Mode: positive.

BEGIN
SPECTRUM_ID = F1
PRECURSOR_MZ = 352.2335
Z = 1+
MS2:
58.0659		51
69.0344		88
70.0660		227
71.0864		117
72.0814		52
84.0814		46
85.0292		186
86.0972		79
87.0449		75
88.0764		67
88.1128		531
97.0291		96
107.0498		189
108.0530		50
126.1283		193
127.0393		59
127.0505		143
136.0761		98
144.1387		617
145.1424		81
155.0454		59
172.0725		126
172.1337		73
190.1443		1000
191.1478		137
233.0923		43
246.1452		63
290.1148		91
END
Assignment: Ion C16H34NO7+, likely [M+H]+ of C16H33NO7; structure open. Retention 114 s.
Peak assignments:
  58.0659 C3H8N+
  69.0344 C4H5O+
  70.0660 C4H8N+
  71.0864 C5H11+
  72.0814 C4H10N+
  84.0814 C5H10N+
  85.0292 C4H5O2+
  86.0972 C5H12N+
  87.0449 C4H7O2+
  88.0764 C4H10NO+
  88.1128 C5H14N+
  97.0291 C5H5O2+
  107.0498 C7H7O+
  126.1283 C8H16N+
  127.0393 C6H7O3+
  136.0761 C8H10NO+
  144.1387 C8H18NO+
  172.1337 C9H18NO2+
  190.1443 C9H20NO3+

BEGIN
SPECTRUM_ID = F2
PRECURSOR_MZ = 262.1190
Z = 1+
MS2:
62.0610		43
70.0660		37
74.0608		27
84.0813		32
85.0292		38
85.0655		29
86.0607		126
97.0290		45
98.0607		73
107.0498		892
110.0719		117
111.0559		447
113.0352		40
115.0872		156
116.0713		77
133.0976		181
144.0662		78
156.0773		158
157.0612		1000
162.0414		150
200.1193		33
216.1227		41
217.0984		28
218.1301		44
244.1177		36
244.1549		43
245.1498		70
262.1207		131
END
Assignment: Ion C13H16N3O3+, likely [M+H]+ of C13H15N3O3; structure open. Retention 114 s.
Structure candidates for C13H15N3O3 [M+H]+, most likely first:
  O=C(O)C(Cc1cnc[nH]1)NCc1ccc(O)cc1, p=0.10
  not listed, p=0.90
Peak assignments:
  62.0610 C2H8NO+
  86.0607 C4H8NO+
  97.0290 C5H5O2+
  98.0607 C5H8NO+
  107.0498 C7H7O+
  110.0719 C5H8N3+
  111.0559 C5H7N2O+
  113.0352 C4H5N2O2+
  115.0872 C5H11N2O+
  116.0713 C5H10NO2+
  144.0662 C6H10NO3+
  156.0773 C6H10N3O2+
  157.0612 C6H9N2O3+
  218.1301 C12H16N3O+ (loss of CO2)
  262.1207 precursor

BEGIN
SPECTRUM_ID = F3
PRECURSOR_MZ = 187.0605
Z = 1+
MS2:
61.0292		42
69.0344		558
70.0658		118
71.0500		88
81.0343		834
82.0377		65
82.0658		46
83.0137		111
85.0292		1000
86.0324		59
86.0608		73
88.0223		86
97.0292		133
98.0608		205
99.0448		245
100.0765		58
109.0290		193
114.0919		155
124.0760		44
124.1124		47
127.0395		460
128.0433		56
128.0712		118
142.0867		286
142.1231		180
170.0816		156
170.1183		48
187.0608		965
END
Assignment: Neutral losses: C2H4O2 to 127.0395. By mass alone: 127.0395 C6H7O3+, 109.0290 C6H5O2+, 99.0448 C5H7O2+, 97.0292 C5H5O2+, 85.0292 C4H5O2+, 83.0137 C4H3O2+, 81.0343 C5H5O+, 71.0500 C4H7O+, 69.0344 C4H5O+. Retention 115 s.

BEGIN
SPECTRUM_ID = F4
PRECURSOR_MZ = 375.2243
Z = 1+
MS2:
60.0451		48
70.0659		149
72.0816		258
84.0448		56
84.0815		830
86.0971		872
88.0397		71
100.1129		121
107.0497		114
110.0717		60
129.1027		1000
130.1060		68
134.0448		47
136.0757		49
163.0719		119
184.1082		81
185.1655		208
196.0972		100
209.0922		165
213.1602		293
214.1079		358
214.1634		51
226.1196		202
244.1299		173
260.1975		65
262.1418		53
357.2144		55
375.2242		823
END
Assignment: Tentative composition C16H31N4O6+. Another ion of the same compound would help confirm this. Retention 122 s.
Peak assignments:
  60.0451 C2H6NO+
  70.0659 C4H8N+
  72.0816 C4H10N+
  84.0448 C4H6NO+
  84.0815 C5H10N+
  86.0971 C5H12N+
  88.0397 C3H6NO2+
  100.1129 C6H14N+
  107.0497 C7H7O+
  110.0717 C5H8N3+
  129.1027 C6H13N2O+
  134.0448 C4H8NO4+
  136.0757 C8H10NO+
  163.0719 C5H11N2O4+
  184.1082 C8H14N3O2+
  185.1655 C10H21N2O+
  196.0972 C10H14NO3+
  213.1602 C11H21N2O2+
  214.1079 C10H16NO4+
  226.1196 C10H16N3O3+
  244.1299 C10H18N3O4+
  260.1975 C12H26N3O3+
  262.1418 C10H20N3O5+
  357.2144 C16H29N4O5+ (loss of H2O)
  375.2242 precursor

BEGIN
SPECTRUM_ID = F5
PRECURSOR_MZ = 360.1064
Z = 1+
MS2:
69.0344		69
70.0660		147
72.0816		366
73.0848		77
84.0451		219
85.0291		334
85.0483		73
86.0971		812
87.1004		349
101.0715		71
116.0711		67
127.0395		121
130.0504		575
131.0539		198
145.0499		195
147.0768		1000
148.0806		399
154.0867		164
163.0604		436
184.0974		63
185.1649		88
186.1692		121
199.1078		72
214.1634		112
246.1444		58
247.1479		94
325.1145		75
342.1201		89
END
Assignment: By mass alone: 154.0867 C8H12NO2+, 147.0768 C5H11N2O3+, 130.0504 C5H8NO3+, 127.0395 C6H7O3+, 116.0711 C5H10NO2+, 101.0715 C4H9N2O+, 86.0971 C5H12N+, 85.0291 C4H5O2+, 84.0451 C4H6NO+, 72.0816 C4H10N+, 70.0660 C4H8N+, 69.0344 C4H5O+. Commonly read as 86.0971 (leucine or isoleucine immonium), 84.0451 (glutamate or glutamine fragment), though other structures fit. Retention 112 s.

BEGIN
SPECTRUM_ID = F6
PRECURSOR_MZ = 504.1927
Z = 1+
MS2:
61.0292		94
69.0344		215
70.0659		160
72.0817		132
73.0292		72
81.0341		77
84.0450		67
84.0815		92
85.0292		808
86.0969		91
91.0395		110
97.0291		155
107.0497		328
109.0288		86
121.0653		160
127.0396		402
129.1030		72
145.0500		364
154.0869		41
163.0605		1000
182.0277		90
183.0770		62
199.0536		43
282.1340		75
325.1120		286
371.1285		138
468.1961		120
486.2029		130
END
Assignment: Tentative composition C18H34NO15+. Retention 118 s.
Peak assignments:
  61.0292 C2H5O2+
  69.0344 C4H5O+
  73.0292 C3H5O2+
  81.0341 C5H5O+
  85.0292 C4H5O2+
  91.0395 C3H7O3+
  97.0291 C5H5O2+
  107.0497 C7H7O+
  109.0288 C6H5O2+
  121.0653 C8H9O+
  127.0396 C6H7O3+
  145.0500 C6H9O4+
  154.0869 C8H12NO2+
  163.0605 C6H11O5+

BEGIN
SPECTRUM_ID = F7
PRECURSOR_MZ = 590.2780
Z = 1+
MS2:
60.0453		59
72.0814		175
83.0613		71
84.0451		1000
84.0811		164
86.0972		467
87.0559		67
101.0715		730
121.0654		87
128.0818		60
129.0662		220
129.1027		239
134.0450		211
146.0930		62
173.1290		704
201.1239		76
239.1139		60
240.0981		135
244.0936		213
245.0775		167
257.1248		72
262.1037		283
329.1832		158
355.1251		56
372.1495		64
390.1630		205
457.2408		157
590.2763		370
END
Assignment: By mass alone: 173.1290 C8H17N2O2+, 146.0930 C5H12N3O2+, 129.1027 C6H13N2O+, 129.0662 C5H9N2O2+, 121.0654 C8H9O+, 101.0715 C4H9N2O+, 87.0559 C3H7N2O+, 86.0972 C5H12N+, 84.0811 C5H10N+, 84.0451 C4H6NO+, 83.0613 C4H7N2+, 72.0814 C4H10N+. Commonly read as 86.0972 (leucine or isoleucine immonium), 84.0811 (lysine or pipecolate immonium), 84.0451 (glutamate or glutamine fragment), though other structures fit. Retention 117 s.

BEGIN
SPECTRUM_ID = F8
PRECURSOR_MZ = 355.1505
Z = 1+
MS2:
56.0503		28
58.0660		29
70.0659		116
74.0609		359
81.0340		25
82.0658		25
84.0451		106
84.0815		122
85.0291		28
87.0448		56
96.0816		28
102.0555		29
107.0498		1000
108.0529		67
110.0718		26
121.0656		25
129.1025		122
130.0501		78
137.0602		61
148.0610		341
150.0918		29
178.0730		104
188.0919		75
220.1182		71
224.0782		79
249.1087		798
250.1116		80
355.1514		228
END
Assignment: Ion C16H23N2O7+, likely [M+H]+ of C16H22N2O7; structure open. Retention 113 s.
Peak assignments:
  70.0659 C4H8N+
  74.0609 C3H8NO+
  84.0451 C4H6NO+
  84.0815 C5H10N+
  87.0448 C4H7O2+
  107.0498 C7H7O+
  129.1025 C6H13N2O+
  130.0501 C5H8NO3+
  137.0602 C8H9O2+
  148.0610 C5H10NO4+
  178.0730 C6H12NO5+
  188.0919 C8H14NO4+
  220.1182 C9H18NO5+
  224.0782 C7H14NO7+
  249.1087 C9H17N2O6+
  355.1514 precursor

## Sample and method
Organism or sample type: Cyrtopodium glutiniferum
Acquired on: Q Exactive Plus
Preparation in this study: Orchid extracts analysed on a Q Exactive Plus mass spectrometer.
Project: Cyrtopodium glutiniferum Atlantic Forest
